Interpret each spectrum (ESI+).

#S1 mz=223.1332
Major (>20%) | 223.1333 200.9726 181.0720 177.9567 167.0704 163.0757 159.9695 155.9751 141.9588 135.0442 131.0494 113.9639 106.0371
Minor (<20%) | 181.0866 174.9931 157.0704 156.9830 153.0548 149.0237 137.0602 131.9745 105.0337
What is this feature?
Losses from the precursor: C3H6 to 181.0866, C4H8 to 167.0704. Best ion formula, uncertain: C13H19O3+. A better scan would help confirm this. Some main peaks are unassigned, so the spectrum may be mixed. RT = 5.1 min

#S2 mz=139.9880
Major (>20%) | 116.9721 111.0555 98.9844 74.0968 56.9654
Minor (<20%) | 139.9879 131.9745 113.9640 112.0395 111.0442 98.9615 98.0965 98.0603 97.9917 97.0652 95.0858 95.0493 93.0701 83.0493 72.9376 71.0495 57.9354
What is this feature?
Likely inorganic or metal-containing ion. A better scan would help confirm this. RT = 5.1 min

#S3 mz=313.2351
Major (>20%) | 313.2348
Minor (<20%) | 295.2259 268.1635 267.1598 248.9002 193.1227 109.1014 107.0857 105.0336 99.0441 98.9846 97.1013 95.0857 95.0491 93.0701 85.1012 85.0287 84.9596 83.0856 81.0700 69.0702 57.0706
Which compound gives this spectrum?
Losses from the precursor: H2O to 295.2259. Best ion formula, uncertain: C16H34NaO4+. Likely class: Organooxygen compounds. This ion alone may not settle the call. RT = 5.1 min

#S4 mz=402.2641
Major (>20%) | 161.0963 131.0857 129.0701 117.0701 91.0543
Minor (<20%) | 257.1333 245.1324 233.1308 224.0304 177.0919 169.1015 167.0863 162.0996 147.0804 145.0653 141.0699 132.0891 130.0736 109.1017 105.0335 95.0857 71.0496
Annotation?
The ion is C24H36NO4+. A better scan would help confirm this. RT = 5.1 min

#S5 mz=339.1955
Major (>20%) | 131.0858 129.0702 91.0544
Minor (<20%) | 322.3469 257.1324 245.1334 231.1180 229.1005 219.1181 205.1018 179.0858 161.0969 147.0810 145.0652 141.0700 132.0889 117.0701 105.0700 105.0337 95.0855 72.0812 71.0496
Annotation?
Ion C22H27O3+, likely [M+H]+ of C22H26O3; structure open. RT = 5.1 min

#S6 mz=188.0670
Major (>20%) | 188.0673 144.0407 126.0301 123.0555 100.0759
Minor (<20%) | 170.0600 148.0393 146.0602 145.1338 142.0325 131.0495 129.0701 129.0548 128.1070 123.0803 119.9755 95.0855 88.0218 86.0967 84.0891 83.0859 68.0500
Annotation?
The ion is C6H10N3O4+. RT = 5.2 min

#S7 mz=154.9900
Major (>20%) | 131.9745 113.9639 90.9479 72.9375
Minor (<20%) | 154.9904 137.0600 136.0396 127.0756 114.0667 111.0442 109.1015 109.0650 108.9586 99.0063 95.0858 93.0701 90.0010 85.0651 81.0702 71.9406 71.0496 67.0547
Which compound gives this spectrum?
Likely iron adduct ion: FeC4H7N2O+. RT = 5.2 min

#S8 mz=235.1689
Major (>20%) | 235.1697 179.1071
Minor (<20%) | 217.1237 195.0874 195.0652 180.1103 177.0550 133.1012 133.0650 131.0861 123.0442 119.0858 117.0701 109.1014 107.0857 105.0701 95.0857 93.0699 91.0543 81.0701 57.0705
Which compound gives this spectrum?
Losses from the precursor: C4H8 to 179.1071. Tentatively 3,5-Ditert-butyl-4-hydroxybenzaldehyde, CC(C)(C)c1cc(C=O)cc(C(C)(C)C)c1O or a related isomer (C15H22O2, [M+H]+). RT = 5.2 min.
Ranked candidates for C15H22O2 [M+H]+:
3,5-Ditert-butyl-4-hydroxybenzaldehyde, CC(C)(C)c1cc(C=O)cc(C(C)(C)C)c1O, p=0.43
3,5-Di-tert-butylsalicylaldehyde, CC(C)(C)c1cc(C=O)c(O)c(C(C)(C)C)c1, p=0.06
other, p=0.51

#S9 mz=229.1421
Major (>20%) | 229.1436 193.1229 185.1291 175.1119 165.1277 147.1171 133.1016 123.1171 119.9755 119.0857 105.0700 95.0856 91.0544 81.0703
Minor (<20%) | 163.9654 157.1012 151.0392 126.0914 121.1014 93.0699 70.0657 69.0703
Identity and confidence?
Small ions: 165.1277 C11H17O+, 123.1171 C9H15+, 81.0703 C6H9+. Formula: undetermined. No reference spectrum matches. RT = 5.2 min

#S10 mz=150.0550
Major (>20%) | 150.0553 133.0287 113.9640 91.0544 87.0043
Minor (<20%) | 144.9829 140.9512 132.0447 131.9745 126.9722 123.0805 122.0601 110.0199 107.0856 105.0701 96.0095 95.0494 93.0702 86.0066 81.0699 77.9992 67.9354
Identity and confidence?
Losses from the precursor: NH3 to 133.0287, H2O to 132.0447, CO to 122.0601. The ion is C8H8NO2+. RT = 5.2 min

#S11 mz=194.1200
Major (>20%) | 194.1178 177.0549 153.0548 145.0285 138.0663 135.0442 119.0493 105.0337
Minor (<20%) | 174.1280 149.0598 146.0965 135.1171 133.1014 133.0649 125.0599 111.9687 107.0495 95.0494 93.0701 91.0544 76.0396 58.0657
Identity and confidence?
Small ions: 76.0396 C2H6NO2+, 58.0657 C3H8N+. Formula: undetermined. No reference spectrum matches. RT = 5.2 min

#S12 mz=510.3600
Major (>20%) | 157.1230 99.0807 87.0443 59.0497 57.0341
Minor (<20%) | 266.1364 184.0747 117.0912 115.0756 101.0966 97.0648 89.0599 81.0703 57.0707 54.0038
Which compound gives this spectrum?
Small ions: 157.1230 C9H17O2+, 87.0443 C4H7O2+, 57.0341 C3H5O+. Ranked ion formulas (unconfirmed): C32H48NO4+ 0.26. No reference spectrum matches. RT = 5.2 min

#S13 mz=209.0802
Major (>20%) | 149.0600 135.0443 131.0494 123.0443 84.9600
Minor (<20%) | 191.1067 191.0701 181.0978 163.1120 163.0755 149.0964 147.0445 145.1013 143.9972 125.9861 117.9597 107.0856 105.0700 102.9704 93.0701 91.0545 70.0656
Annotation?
Losses from the precursor: C2H4O2 to 149.0600. Best ion formula, uncertain: C11H13O4+. A better scan would help confirm this. RT = 5.3 min

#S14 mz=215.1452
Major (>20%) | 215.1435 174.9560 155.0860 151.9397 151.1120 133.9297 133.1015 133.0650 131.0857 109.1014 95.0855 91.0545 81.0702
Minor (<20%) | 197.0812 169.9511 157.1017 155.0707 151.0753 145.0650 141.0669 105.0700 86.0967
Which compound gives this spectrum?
Small ions: 133.1015 C10H13+, 131.0857 C10H11+, 91.0545 C7H7+. Often a marker: 91.0545 (benzyl or tropylium); isomers are possible. Formula: undetermined. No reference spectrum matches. RT = 5.3 min

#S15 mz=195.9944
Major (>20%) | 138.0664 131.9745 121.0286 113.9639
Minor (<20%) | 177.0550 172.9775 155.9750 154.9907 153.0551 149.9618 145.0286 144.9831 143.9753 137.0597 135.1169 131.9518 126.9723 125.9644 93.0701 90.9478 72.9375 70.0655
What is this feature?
Likely inorganic or metal-containing ion. RT = 5.3 min

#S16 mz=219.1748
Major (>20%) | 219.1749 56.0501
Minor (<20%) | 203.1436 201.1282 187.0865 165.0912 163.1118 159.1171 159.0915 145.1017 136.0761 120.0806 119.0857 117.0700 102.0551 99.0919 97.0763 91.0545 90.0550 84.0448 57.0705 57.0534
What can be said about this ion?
Losses from the precursor: C4H8 to 163.1118. Best ion formula, uncertain: C15H23O+. RT = 5.3 min

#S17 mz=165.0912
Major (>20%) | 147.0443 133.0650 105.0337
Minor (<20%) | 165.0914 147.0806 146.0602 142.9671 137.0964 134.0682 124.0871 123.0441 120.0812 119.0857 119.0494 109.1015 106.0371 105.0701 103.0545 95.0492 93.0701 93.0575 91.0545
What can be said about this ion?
Losses from the precursor: CH4O to 133.0650. Small ions: 137.0964 C9H13O+, 119.0857 C9H11+. Ranked ion formulas (unconfirmed): C10H13O2+ 0.87. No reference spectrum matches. RT = 5.3 min

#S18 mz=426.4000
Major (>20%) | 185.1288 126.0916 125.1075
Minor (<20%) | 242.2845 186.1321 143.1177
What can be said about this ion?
Small ions: 126.0916 C7H12NO+, 125.1075 C7H13N2+. Formula: undetermined. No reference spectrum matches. RT = 5.3 min

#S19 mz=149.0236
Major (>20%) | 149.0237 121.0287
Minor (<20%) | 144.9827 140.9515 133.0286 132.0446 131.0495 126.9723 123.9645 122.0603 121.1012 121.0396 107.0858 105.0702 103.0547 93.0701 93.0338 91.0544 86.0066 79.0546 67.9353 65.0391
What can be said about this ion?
Losses from the precursor: CO to 121.0287. The ion is C8H5O3+. RT = 5.3 min

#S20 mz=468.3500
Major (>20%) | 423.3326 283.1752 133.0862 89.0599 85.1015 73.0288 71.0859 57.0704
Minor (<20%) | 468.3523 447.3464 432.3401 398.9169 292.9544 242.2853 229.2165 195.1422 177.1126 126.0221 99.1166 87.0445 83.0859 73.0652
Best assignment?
Ion C23H50NO8+, likely [M+NH4]+ of C23H46O8; structure open. RT = 5.4 min.
Ranked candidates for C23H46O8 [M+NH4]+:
CCCCCCCCCCOCCOCCOCCOCCOCCOCCOC=O (in silico), p=0.19
other, p=0.81

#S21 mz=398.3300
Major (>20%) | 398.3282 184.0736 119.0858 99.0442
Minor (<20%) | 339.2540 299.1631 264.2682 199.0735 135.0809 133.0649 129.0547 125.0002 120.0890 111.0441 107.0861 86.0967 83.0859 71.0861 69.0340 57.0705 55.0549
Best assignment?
Small ions: 135.0809 C9H11O+, 119.0858 C9H11+, 57.0705 C4H9+. Formula: undetermined. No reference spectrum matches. RT = 5.4 min

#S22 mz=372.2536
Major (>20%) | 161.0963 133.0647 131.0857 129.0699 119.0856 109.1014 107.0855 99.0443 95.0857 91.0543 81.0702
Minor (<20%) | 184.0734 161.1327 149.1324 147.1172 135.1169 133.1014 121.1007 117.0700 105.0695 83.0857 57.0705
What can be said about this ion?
Ion C23H34NO3+, likely [M+NH4]+ of C23H30O3; structure open. A better scan would help confirm this. RT = 5.4 min

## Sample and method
Species: Homo sapiens
Instrument: Q Exactive
Study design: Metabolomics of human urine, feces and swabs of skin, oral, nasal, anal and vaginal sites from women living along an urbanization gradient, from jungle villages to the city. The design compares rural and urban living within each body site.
Run details: extract: methanol; method: C18 positive ESI, Q Exactive; material: urine; clinical group: healthy
Dataset: Amerindians UrbanizationGradient
Keywords: feces, urine, skin, urban
